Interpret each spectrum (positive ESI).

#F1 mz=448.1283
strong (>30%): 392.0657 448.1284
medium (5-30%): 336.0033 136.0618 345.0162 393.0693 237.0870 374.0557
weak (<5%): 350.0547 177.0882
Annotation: Losses from the precursor: C4H8 to 392.0657. By mass alone: 136.0618 C5H6N5+. Retention 265 s.

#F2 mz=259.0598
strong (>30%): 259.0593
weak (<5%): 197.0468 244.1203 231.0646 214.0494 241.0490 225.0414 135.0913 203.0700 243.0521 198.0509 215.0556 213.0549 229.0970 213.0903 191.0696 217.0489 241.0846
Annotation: Ion C14H11O5+, likely [M+H]+ of C14H10O5; structure open. Retention 266 s.

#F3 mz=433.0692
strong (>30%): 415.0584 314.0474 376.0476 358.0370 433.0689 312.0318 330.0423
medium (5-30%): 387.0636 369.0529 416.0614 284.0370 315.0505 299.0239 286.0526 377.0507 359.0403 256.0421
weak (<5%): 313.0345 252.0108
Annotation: Reads as iron adduct ion (FeC18H21N2O7+). Retention 268 s.

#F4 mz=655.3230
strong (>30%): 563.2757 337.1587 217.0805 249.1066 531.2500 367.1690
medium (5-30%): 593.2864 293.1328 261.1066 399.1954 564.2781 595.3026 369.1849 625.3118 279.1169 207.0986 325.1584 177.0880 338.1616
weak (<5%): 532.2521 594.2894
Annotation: Losses from the precursor: CH2O to 625.3118, C2H4O2 to 595.3026. Retention 268 s.

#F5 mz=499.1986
strong (>30%): 499.1985 [C28H27N4O5+ (precursor)] 135.0802 [C9H11O+]
medium (5-30%): 123.0551 [C6H7N2O+] 227.0829 199.1325 136.0630 [C7H8N2O+•]
weak (<5%): 179.0812 [C9H11N2O2+] 107.0490 [C7H7O+] 406.1879 391.1642 [C23H23N2O4+ loss of C5H4N2O] 173.0957 [C12H13O+] 106.0286 [C6H4NO+] 191.1062 [C12H15O2+] 136.0838 167.0574 200.1359
Annotation: Ion formula probably C28H27N4O5+. This scan alone may not settle the call. Retention 270 s.

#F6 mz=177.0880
strong (>30%): 177.0880 [C7H9N6+ (precursor)]
medium (5-30%): 69.0447 [C3H5N2+ loss of C4H4N4] 96.0554 [C4H6N3+ loss of C3H3N3] 145.0282
weak (<5%): 123.0663 [C5H7N4+ loss of C2H2N2] 148.0615 [C6H6N5+ loss of CH3N] 82.0399 [C3H4N3+ loss of C4H5N3] 150.0776 [C6H8N5+ loss of HCN] 117.0332 119.0489 55.0293 [C2H3N2+ loss of C5H6N4] 136.0620 [C5H6N5+ loss of C2H3N] 149.0600 94.0398 [C4H4N3+ loss of C3H5N3] 130.0648 84.0555 [C3H6N3+ loss of C4H3N3] 121.0509 [C5H5N4+ loss of C2H4N2] 80.0238 [C3H2N3+ loss of C4H7N3] 56.0497 [C3H6N+ loss of C4H3N5] 110.0347 58.0653 121.0644 57.0449 [C2H5N2+ loss of C5H4N4] 91.0540
Annotation: Ion formula probably C7H9N6+. Possibly formed in the source. Retention 271 s.

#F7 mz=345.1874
strong (>30%): 177.0880 [C7H9N6+ loss of C6H16O5] 207.0986 163.0724 [C6H7N6+ loss of C7H18O5]
medium (5-30%): 239.1248 [C9H15N6O2+ loss of C4H10O3] 283.1509 [C11H19N6O3+ loss of C2H6O2]
weak (<5%): 253.1405 [C10H17N6O2+ loss of C3H8O3]
Annotation: Ion formula probably C13H25N6O5+. This ion alone may not settle the call. Retention 271 s.

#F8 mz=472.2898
strong (>30%): 216.1227 [C10H18NO4+] 258.1696 [C13H24NO4+] 472.2897 [C24H42NO8+ (precursor)] 123.1166 [C9H15+]
medium (5-30%): 159.0650 [C7H11O4+] 101.0232 [C4H5O3+] 81.0698 [C6H9+] 102.0912 [C5H12NO+] 84.0807 [C5H10N+] 201.1118 [C10H17O4+] 115.0388 [C5H7O3+] 145.0493 [C6H9O4+] 217.1260 259.1731 99.0439 [C5H7O2+]
weak (<5%): 242.1386 [C12H20NO4+]
Annotation: Ion formula probably C24H42NO8+. This scan alone may not settle the call. Retention 272 s.

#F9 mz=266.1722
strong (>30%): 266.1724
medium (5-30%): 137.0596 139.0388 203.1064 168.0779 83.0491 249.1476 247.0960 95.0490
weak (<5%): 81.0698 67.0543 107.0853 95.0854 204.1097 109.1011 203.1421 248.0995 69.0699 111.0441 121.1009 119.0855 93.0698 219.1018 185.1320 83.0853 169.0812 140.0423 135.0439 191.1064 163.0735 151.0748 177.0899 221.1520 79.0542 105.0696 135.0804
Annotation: By mass alone: 109.1011 C8H13+, 95.0854 C7H11+, 83.0853 C6H11+, 83.0491 C5H7O+, 81.0698 C6H9+, 69.0699 C5H9+, 67.0543 C5H7+. Retention 273 s.

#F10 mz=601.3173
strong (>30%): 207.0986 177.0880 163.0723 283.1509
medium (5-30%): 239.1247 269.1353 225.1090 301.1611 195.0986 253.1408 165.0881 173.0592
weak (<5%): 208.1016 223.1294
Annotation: Unknown. Retention 274 s.

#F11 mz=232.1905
strong (>30%): 69.0699 [C5H9+ loss of C7H17NO3] 83.0854 [C6H11+ loss of C6H15NO3] 72.0443 [C3H6NO+ loss of C9H20O2] 81.0698 [C6H9+ loss of C6H17NO3] 95.0854 [C7H11+ loss of C5H15NO3] 55.0545 [C4H7+ loss of C8H19NO3] 97.0647 [C6H9O+ loss of C6H17NO2]
medium (5-30%): 57.0701 [C4H9+ loss of C8H17NO3] 93.0698 [C7H9+ loss of C5H17NO3] 149.1323 [C11H17+ loss of CH9NO3] 100.0756 [C5H10NO+ loss of C7H16O2] 67.0543 [C5H7+ loss of C7H19NO3] 107.0854 [C8H11+ loss of C4H15NO3] 86.0599 [C4H8NO+ loss of C8H18O2] 111.0803 [C7H11O+ loss of C5H15NO2] 114.0912 [C6H12NO+ loss of C6H14O2] 97.1011 [C7H13+ loss of C5H13NO3] 109.1011 [C8H13+ loss of C4H13NO3] 128.1068 [C7H14NO+ loss of C5H12O2] 205.0858 95.0490 [C6H7O+ loss of C6H19NO2] 121.1010 [C9H13+ loss of C3H13NO3] 71.0855 [C5H11+ loss of C7H15NO3] 72.0807 [C4H10N+ loss of C8H16O3] 142.1226 [C8H16NO+ loss of C4H10O2] 71.0491 [C4H7O+ loss of C8H19NO2] 59.0368 79.0542 [C6H7+ loss of C6H19NO3] 167.1428 [C11H19O+ loss of CH7NO2] 125.0959 [C8H13O+ loss of C4H13NO2] 83.0490 [C5H7O+ loss of C7H19NO2] 57.0337 [C3H5O+ loss of C9H21NO2] 215.1059 142.1589 [C9H20N+ loss of C3H6O3] 85.0647 [C5H9O+ loss of C7H17NO2] 165.0545
Annotation: Ion C12H26NO3+, likely [M+H]+ of C12H25NO3; structure open. Retention 275 s.

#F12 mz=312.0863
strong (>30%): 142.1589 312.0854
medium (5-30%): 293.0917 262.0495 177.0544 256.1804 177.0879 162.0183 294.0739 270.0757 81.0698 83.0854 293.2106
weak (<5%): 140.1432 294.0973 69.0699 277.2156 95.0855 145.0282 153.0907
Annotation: Ion formula probably C17H14NO5+. This scan alone may not settle the call. Retention 276 s.

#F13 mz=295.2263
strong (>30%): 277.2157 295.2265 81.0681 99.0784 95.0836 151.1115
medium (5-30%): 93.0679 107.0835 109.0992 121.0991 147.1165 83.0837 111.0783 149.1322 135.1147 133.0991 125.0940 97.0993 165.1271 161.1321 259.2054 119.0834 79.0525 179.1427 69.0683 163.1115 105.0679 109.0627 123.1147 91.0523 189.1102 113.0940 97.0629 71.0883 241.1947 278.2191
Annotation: The ion is C18H31O3+. This scan alone may not settle the call. Some main peaks are unassigned, so the spectrum may be mixed. Retention 276 s.

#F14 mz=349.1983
strong (>30%): 349.1979 [C18H30NaO5+ (precursor)] 173.1170 [C9H17O3+ loss of C9H13NaO2]
medium (5-30%): 109.1010 [C8H13+] 155.1063 [C9H15O2+ loss of C9H15NaO3] 277.2157 67.0543 [C5H7+] 331.1873 [C18H28NaO4+ loss of H2O] 81.0698 [C6H9+] 195.1376 [C12H19O2+ loss of C6H11NaO3] 295.2264 189.1118 [C9H17O4+ loss of C9H13NaO] 174.1204 125.0959 [C8H13O+] 149.1323 [C11H17+] 93.0698 [C7H9+] 95.0854 [C7H11+] 83.0854 [C6H11+] 97.1011 [C7H13+] 213.1479 [C12H21O3+ loss of C6H9NaO2] 107.0854 [C8H11+] 278.2191 99.0803 [C6H11O+] 135.1166 [C10H15+] 133.1010 [C10H13+]
weak (<5%): 163.0724 [C8H12NaO2+ loss of C10H18O3] 71.0855 [C5H11+] 119.0853 [C9H11+] 121.1010 [C9H13+] 151.1115 [C10H15O+ loss of C8H15NaO4] 137.0960 [C9H13O+] 55.0544 [C4H7+] 159.1165 [C12H15+ loss of C6H15NaO5] 111.0803 [C7H11O+] 79.0541 [C6H7+] 296.2297 110.1045
Annotation: Ion formula probably C18H30NaO5+. Retention 277 s.

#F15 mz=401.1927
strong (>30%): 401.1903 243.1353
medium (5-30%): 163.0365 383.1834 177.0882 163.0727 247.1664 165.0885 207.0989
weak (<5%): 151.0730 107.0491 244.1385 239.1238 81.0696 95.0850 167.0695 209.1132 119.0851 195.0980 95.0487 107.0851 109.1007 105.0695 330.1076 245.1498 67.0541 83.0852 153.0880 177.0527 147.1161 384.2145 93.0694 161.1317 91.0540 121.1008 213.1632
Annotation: Losses from the precursor: H2O to 383.1834. By mass alone: 119.0851 C9H11+, 109.1007 C8H13+, 107.0851 C8H11+, 107.0491 C7H7O+, 105.0695 C8H9+, 95.0850 C7H11+, 95.0487 C6H7O+, 93.0694 C7H9+, 83.0852 C6H11+, 81.0696 C6H9+, 67.0541 C5H7+. Ranked ion formulas (unconfirmed): C21H30NaO6+, score 0.37. Retention 278 s.

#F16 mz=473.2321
strong (>30%): 473.2321 [C17H34N6NaO8+ (precursor)]
medium (5-30%): 177.0881 381.1850 [C14H26N6NaO5+ loss of C3H8O3] 443.2217 [C16H32N6NaO7+ loss of CH2O] 207.0987 351.1747 413.2112 [C15H30N6NaO6+ loss of C2H4O2] 383.2009 [C14H28N6NaO5+ loss of C3H6O3] 411.1953 [C15H28N6NaO6+ loss of C2H6O2]
weak (<5%): 123.0552 [C6H7N2O+] 135.0803 [C9H11O+] 283.1508 349.1584 [C12H26N2NaO8+ loss of C5H8N4] 314.0477 221.1143 294.1169 [C10H17N5NaO4+ loss of C7H17NO4] 382.1882 444.2240 319.1478 [C11H24N2NaO7+ loss of C6H10N4O] 376.0478 427.0949 337.1593 253.1408 275.1219 216.1230 [C10H18NO4+] 136.0629 251.1250 409.0854 179.0813 [C9H11N2O2+] 178.0921 258.1694 358.0378 107.0492 [C7H7O+] 379.1690 208.1022 352.1789
Annotation: Ion formula probably C17H34N6NaO8+. Retention 278 s.

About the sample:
MS platform: Q Exactive
Time: 3 weeks
Run type: medium control
Extract: ethyl acetate
Material: fungal culture extract
Method: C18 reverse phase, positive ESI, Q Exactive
Project: Chemical and Genetic Fungal Diversity
Tags: LCMS, ALTERNARIA
Repository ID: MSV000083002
